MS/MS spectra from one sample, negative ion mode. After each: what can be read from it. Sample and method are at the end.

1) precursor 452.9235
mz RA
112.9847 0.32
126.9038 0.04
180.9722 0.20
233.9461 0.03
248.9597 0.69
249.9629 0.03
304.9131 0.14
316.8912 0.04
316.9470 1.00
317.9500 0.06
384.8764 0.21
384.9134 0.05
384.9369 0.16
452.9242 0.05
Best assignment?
Likely inorganic or metal-containing ion. Confidence 0.80. CE 10.

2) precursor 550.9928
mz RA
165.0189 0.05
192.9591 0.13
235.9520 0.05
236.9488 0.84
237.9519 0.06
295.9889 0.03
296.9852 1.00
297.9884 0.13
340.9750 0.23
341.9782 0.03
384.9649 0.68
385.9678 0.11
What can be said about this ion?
Likely inorganic or metal-containing ion. Confidence 0.80. CE 20.

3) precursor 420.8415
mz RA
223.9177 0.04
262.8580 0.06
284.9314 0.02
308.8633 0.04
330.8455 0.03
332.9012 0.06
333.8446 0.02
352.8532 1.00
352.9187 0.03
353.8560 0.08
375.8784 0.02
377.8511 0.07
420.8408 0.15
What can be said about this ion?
Likely inorganic or metal-containing ion. Confidence 0.80. CE 10.

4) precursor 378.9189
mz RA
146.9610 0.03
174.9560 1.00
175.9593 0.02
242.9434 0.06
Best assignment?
Likely inorganic or metal-containing ion. Confidence 0.80. CE 25.

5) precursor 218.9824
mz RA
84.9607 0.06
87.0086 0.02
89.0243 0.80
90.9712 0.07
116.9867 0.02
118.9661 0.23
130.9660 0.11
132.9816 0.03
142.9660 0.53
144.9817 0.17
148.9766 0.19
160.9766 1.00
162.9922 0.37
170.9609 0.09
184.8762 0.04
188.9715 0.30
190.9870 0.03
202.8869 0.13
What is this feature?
Likely inorganic or metal-containing ion. Confidence 0.80. CE 50.

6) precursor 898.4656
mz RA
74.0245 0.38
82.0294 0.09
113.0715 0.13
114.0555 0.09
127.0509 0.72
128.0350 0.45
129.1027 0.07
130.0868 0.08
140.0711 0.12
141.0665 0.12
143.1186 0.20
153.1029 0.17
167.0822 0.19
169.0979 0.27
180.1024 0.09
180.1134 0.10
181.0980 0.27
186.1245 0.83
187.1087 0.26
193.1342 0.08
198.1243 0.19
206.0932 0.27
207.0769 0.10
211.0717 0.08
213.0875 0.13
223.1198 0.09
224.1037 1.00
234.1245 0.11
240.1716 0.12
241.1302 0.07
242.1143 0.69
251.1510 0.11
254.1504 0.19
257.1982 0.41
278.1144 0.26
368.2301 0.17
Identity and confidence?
Small ions: 169.0979 C8H13N2O2-, 167.0822 C8H11N2O2-, 153.1029 C8H13N2O-, 143.1186 C7H15N2O-, 141.0665 C6H9N2O2-, 130.0868 C6H12NO2-, 128.0350 C5H6NO3-, 127.0509 C5H7N2O2-, 114.0555 C5H8NO2-, 113.0715 C5H9N2O-, 82.0294 C4H4NO-, 74.0245 C2H4NO2-. CE 50.

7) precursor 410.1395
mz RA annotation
89.0243 0.13 C3H5O3-
92.9198 0.18
93.0345 1.00 C6H5O-
114.0382 0.53 C5H8NS-
116.9280 0.07
120.0451 0.11 C7H6NO-
121.0770 0.16 C7H9N2-
123.0449 0.18 C7H7O2-
127.8695 0.07
131.0373 0.12 C8H5NO-•
132.0211 0.06
133.0293 0.14 C8H5O2-
136.9097 0.20
137.0715 0.08 C7H9N2O-
138.9278 0.17
143.9514 0.11 C4O4S-•
144.0450 0.07 C9H6NO-
144.9589 0.08 C4HO4S-
146.9603 0.09
148.0877 0.10 C8H10N3-
149.0352 0.08 C7H5N2O2-
149.0717 0.16 C8H9N2O-
152.9946 0.09
153.0552 0.09 C8H9O3-
164.8496 0.23
166.8465 0.13
178.9203 0.12
187.9769 0.07 C4H2N3O4S-
189.0429 0.11 C10H7NO3-•
192.0776 0.87 C9H10N3O2-
193.0613 0.08 C9H9N2O3-
193.0806 0.07
205.0613 0.13 C10H9N2O3-
206.8978 0.13
251.8706 0.43
269.0928 0.10 C15H13N2O3- (C3H11NO3S lost)
Best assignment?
Ion C18H24N3O6S-, likely [M-H]- of C18H25N3O6S; structure open. A better scan would help confirm this. Confidence 0.92. CE 50.

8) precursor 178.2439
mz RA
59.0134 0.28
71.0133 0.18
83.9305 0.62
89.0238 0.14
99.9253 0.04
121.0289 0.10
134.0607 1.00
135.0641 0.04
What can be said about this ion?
Unknown. CE 10.

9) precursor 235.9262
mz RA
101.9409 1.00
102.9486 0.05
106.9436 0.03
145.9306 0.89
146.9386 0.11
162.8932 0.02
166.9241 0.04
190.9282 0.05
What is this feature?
Likely inorganic or metal-containing ion. Confidence 0.80. CE 20.

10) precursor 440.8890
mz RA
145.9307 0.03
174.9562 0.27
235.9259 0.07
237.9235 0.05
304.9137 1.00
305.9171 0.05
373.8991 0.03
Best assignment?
Likely inorganic or metal-containing ion. A better scan would help confirm this. Confidence 0.78. CE 20.

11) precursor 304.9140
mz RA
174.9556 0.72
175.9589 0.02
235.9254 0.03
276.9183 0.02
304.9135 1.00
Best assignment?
Likely inorganic or metal-containing ion. Confidence 0.80. CE 10.

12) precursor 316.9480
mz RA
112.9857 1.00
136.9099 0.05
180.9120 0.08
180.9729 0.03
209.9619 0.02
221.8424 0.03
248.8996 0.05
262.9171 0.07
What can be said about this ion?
Likely inorganic or metal-containing ion. Confidence 0.80. CE 25.

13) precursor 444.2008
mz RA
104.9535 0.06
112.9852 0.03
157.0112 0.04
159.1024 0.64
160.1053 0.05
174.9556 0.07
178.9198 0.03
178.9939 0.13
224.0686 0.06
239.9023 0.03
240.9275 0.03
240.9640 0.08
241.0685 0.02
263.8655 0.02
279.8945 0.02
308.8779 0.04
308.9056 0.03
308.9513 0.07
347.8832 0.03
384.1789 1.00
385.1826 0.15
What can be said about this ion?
Mass differences fit C2H4O2 to 384.1789. Small ions: 159.1024 C8H15O3-. CE 25.

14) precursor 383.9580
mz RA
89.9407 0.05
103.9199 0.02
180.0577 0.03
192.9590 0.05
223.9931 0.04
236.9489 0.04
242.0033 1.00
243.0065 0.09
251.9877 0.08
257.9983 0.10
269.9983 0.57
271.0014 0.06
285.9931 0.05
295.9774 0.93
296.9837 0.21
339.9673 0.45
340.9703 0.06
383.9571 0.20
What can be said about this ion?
Likely iron adduct ion: FeC16H8O8-. Confidence 0.74. CE 20.

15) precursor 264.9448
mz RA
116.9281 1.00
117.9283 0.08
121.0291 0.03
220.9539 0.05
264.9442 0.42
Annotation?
Likely inorganic or metal-containing ion. Confidence 0.80. CE 10.

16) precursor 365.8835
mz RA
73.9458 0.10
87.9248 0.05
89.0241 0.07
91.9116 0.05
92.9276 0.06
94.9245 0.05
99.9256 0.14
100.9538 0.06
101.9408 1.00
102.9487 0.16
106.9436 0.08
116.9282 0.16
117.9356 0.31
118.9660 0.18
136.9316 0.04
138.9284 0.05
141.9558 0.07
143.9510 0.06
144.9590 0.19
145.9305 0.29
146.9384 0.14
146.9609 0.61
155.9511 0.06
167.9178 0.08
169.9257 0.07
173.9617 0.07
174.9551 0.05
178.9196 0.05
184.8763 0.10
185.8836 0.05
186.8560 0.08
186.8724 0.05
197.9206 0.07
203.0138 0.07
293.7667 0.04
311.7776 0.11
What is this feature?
Likely inorganic or metal-containing ion. Confidence 0.80. CE 50.

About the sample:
Study organism: Homo sapiens
Study: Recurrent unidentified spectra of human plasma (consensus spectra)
